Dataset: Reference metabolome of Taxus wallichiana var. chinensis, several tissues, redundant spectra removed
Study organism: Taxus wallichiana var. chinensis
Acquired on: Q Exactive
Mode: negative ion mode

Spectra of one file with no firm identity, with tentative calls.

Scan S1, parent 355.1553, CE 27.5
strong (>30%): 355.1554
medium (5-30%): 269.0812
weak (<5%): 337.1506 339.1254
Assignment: Ion C21H23O5-, likely [M-H]- of C21H24O5; structure open. (p = 0.85).
Peaks:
- 355.1554 = precursor
- 269.0812 = C16H13O4- (loss of C5H10O)

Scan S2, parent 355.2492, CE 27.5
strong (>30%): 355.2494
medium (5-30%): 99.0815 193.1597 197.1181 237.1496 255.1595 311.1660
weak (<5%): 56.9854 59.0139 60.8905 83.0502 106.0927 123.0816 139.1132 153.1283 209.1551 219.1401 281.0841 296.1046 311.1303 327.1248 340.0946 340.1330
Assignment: Ion C20H35O5-, likely [M-H]- of C20H36O5; structure open. (p = 0.77).
Peaks:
- 355.2494 = precursor
- 255.1595 = C14H23O4- (loss of C6H12O)
- 237.1496 = C14H21O3- (loss of C6H14O2)
- 209.1551 = C13H21O2- (loss of C7H14O3)
- 197.1181 = C11H17O3- (loss of C9H18O2)
- 193.1597 = C13H21O- (loss of C7H14O4)
- 153.1283 = C10H17O-
- 139.1132 = C9H15O-
- 123.0816 = C8H11O-
- 99.0815 = C6H11O-
- 83.0502 = C5H7O-
- 59.0139 = C2H3O2-

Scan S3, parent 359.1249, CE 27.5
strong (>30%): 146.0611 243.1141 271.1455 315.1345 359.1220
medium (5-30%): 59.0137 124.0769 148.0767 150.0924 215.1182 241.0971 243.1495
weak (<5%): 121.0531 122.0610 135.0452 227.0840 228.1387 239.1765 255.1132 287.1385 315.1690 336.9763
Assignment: Formula candidates: C18H19N2O6- (score 0.89, explains 69%). If right, neutral C18H20N2O6, [M-H]-. Assuming C18H19N2O6-: assigned ions: 315.1345 C17H19N2O4-, 271.1455 C16H19N2O2-, 255.1132 C15H15N2O2-, 243.1141 C14H15N2O2-, 215.1182 C13H15N2O-, 150.0924 C9H12NO-, 148.0767 C9H10NO-, 146.0611 C9H8NO-, 124.0769 C7H10NO-, 122.0610 C7H8NO-, 59.0137 C2H3O2-. Neutral losses: CO2 to 315.1345.

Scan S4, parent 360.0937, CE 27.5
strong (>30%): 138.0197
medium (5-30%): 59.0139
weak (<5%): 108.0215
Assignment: Tentatively p-Nitrophenyl-alpha-galactopyranoside, O=[N+]([O-])c1ccc(OC2OC(CO)C(O)C(O)C2O)cc1 or a related isomer (C12H15NO8, [M+CH3COO]-). (p = 0.52).
Peaks:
- 138.0197 = C6H4NO3-
- 59.0139 = C2H3O2-
Ranked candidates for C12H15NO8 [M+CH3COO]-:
- p-Nitrophenyl-alpha-galactopyranoside, O=[N+]([O-])c1ccc(OC2OC(CO)C(O)C(O)C2O)cc1 0.52
- O=[N+]([O-])c1ccccc1OC1OC(CO)C(O)C(O)C1O 0.24
- something else 0.24

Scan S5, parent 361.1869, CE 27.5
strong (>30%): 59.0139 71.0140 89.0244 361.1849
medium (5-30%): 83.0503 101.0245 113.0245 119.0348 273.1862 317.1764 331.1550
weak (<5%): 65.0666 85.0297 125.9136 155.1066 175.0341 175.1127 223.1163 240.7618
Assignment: Formula candidates: C17H29O8- (score 0.86, explains 64%). Assuming C17H29O8-: fragments: 175.1127 C12H15O-, 119.0348 C4H7O4-, 113.0245 C5H5O3-, 101.0245 C4H5O3-, 89.0244 C3H5O3-, 85.0297 C4H5O2-, 83.0503 C5H7O-, 71.0140 C3H3O2-, 59.0139 C2H3O2-.

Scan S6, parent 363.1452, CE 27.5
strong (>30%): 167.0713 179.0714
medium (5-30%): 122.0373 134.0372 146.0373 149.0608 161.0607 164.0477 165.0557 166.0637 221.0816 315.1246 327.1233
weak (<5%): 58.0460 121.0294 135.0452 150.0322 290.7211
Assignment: [M-H]- of C19H24O7, probably COc1cc(C(O)C(CO)Oc2ccc(CCCO)cc2O)ccc1O. (p = 0.72).
Peaks:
- 327.1233 = C19H19O5- (loss of 2 H2O)
- 315.1246 = C18H19O5- (loss of CH4O2)
- 221.0816 = C12H13O4- (loss of C7H10O3)
- 179.0714 = C10H11O3- (loss of C9H12O4)
- 167.0713 = C9H11O3- from *Oc1ccc(CCCO)cc1O
- 166.0637 = C9H10O3-•
- 165.0557 = C9H9O3- from *Oc1ccc(CCCO)cc1O
- 161.0607 = C10H9O2-
- 149.0608 = C9H9O2- from *c1ccc(CCCO)cc1O
- 146.0373 = C9H6O2-•
- 135.0452 = C8H7O2-
- 134.0372 = C8H6O2-•
Ranked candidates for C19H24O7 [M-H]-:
- COc1cc(C(O)C(CO)Oc2ccc(CCCO)cc2O)ccc1O 0.72
- something else 0.28

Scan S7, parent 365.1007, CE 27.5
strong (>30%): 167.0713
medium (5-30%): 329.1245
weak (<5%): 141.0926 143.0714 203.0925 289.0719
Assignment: Tentative composition C15H22ClO8-. (p = 0.87).
Peaks:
- 329.1245 = C15H21O8- (loss of HCl)
- 167.0713 = C9H11O3- (loss of C6H11ClO5)
Ranked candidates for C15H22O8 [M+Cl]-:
- OCC1OC(OCCCc2ccc(O)cc2O)C(O)C(O)C1O 0.11
- 3-(3,4-Dihydroxyphenyl)-1-propanol 3'-glucoside, OCCCc1ccc(O)c(OC2OC(CO)C(O)C(O)C2O)c1 0.04
- something else 0.85

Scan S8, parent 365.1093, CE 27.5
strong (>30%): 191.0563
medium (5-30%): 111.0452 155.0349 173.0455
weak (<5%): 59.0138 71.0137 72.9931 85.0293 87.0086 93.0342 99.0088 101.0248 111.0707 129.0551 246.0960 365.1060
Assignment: Ion C14H21O11-, likely [M-H]- of C14H22O11; structure open. Class: Organooxygen compounds. (p = 0.86).
Peaks:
- 365.1060 = precursor
- 191.0563 = C7H11O6- (loss of C7H10O5)
- 173.0455 = C7H9O5- (loss of C7H12O6)
- 155.0349 = C7H7O4-
- 111.0452 = C6H7O2-
Ranked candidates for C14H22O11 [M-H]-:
- O=C(OC(=O)C1(O)CC(O)C(O)C(O)C1)C1(O)CC(O)C(O)C(O)C1 0.17
- O=C(O)C1(O)CC(O)C(O)C(OC(=O)C2(O)CC(O)C(O)C(O)C2)C1 (in silico) 0.09
- something else 0.74

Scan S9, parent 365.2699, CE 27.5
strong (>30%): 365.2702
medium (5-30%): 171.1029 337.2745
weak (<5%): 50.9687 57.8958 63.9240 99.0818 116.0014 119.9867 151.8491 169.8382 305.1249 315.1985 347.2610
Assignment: Ion C22H37O4-, likely [M-H]- of C22H38O4; structure open. (p = 0.72).
Peaks:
- 365.2702 = precursor
- 337.2745 = C21H37O3- (loss of CO)
- 171.1029 = C9H15O3- (loss of C13H22O)
- 99.0818 = C6H11O-

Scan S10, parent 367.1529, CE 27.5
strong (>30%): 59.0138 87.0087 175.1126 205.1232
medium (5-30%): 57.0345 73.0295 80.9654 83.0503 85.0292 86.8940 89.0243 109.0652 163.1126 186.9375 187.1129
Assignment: Formula candidates: C15H28O8P- (score 0.76, explains 81%). Assuming C15H28O8P-: fragments: 205.1232 C13H17O2-, 187.1129 C13H15O-, 175.1126 C12H15O-, 163.1126 C11H15O-, 109.0652 C7H9O-, 89.0243 C3H5O3-, 87.0087 C3H3O3-, 85.0292 C4H5O2-, 83.0503 C5H7O-, 73.0295 C3H5O2-, 59.0138 C2H3O2-, 57.0345 C3H5O-.

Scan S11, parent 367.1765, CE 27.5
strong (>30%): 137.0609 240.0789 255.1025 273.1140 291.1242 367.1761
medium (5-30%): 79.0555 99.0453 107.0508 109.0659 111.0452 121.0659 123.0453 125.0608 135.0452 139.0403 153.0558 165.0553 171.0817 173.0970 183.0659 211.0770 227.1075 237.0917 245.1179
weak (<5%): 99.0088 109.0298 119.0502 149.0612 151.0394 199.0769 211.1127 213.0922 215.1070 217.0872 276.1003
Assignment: Tentative composition C19H27O7-. (p = 0.84).
Peaks:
- 367.1761 = precursor
- 291.1242 = C16H19O5- (loss of C3H8O2)
- 273.1140 = C16H17O4- (loss of C3H10O3)
- 255.1025 = C16H15O3- (loss of C3H12O4)
- 245.1179 = C15H17O3- (loss of C4H10O4)
- 237.0917 = C16H13O2- (loss of C3H14O5)
- 217.0872 = C13H13O3- (loss of C6H14O4)
- 215.1070 = C14H15O2- (loss of C5H12O5)
- 199.0769 = C13H11O2- (loss of C6H16O5)
- 183.0659 = C9H11O4- (loss of C10H16O3)
- 173.0970 = C12H13O- (loss of C7H14O6)
- 171.0817 = C12H11O- (loss of C7H16O6)
- 165.0553 = C9H9O3-
- 153.0558 = C8H9O3-
- 151.0394 = C8H7O3-
- 149.0612 = C9H9O2-
- 139.0403 = C7H7O3-
- 137.0609 = C8H9O2-
- 135.0452 = C8H7O2-
- 125.0608 = C7H9O2-
- 123.0453 = C7H7O2-
- 121.0659 = C8H9O-
- 119.0502 = C8H7O-
- 111.0452 = C6H7O2-
- 109.0659 = C7H9O-
- 109.0298 = C6H5O2-
- 107.0508 = C7H7O-
- 99.0453 = C5H7O2-
- 99.0088 = C4H3O3-
- 79.0555 = C6H7-

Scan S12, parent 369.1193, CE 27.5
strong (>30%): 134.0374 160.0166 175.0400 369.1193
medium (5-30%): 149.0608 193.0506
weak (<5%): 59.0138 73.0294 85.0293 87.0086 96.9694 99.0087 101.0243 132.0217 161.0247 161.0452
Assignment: Tentatively COc1cc(C=CC(=O)OCC2OC(OC)C(O)C(O)C2O)ccc1O or a related isomer (C17H22O9, [M-H]-). Class: Cinnamic acids and derivatives. (p = 0.52).
Peaks:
- 369.1193 = precursor
- 193.0506 = C10H9O4- (loss of C7H12O5)
- 175.0400 = C10H7O3- (loss of C7H14O6)
- 161.0452 = C6H9O5-
- 149.0608 = C9H9O2-
- 134.0374 = C8H6O2-•
Ranked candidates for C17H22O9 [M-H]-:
- COc1cc(C=CC(=O)OCC2OC(OC)C(O)C(O)C2O)ccc1O 0.38
- COc1cc(C=CC(=O)OC2C(O)C(O)C(O)C(O)C2OC)ccc1O (in silico) 0.04
- something else 0.58

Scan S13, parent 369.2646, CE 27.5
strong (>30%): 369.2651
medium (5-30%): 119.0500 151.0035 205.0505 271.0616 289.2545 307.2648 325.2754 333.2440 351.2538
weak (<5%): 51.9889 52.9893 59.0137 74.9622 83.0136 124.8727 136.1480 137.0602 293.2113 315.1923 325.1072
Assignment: Ion C21H37O5-, likely [M-H]- of C21H38O5; structure open. (p = 0.72).
Peaks:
- 369.2651 = precursor
- 351.2538 = C21H35O4- (loss of H2O)
- 333.2440 = C21H33O3- (loss of 2 H2O)
- 325.2754 = C20H37O3- (loss of CO2)
- 307.2648 = C20H35O2- (loss of CH2O3)
- 289.2545 = C20H33O- (loss of CH4O4)
- 137.0602 = C8H9O2-
- 119.0500 = C8H7O-
- 83.0136 = C4H3O2-
- 59.0137 = C2H3O2-

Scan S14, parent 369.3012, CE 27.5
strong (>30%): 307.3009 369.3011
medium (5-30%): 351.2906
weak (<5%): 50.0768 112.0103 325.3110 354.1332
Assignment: Likely Docosanedioate, O=C(O)CCCCCCCCCCCCCCCCCCCCC(=O)O or a close isomer (C22H42O4, [M-H]-). Class: Fatty Acyls. (p = 0.75).
Peaks:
- 369.3011 = precursor
- 351.2906 = C22H39O3- (loss of H2O)
- 307.3009 = C21H39O- (loss of CH2O3)
Ranked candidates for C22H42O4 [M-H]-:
- Docosanedioate, O=C(O)CCCCCCCCCCCCCCCCCCCCC(=O)O 0.75
- something else 0.25

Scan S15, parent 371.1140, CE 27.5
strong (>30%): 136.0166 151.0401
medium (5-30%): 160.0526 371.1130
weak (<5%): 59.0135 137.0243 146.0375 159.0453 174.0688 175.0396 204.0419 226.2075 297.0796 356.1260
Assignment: [M-H]- of C20H20O7; best candidate, uncertain: COc1cc(C2OC(=O)C3C(c4ccc(O)c(OC)c4)OCC23)ccc1O. Class: Lignan lactones. (p = 0.69).
Peaks:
- 371.1130 = precursor
- 160.0526 = C10H8O2-•
- 151.0401 = C8H7O3-
- 136.0166 = C7H4O3-•
Ranked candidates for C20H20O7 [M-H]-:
- COc1cc(C2OC(=O)C3C(c4ccc(O)c(OC)c4)OCC23)ccc1O 0.69
- something else 0.31
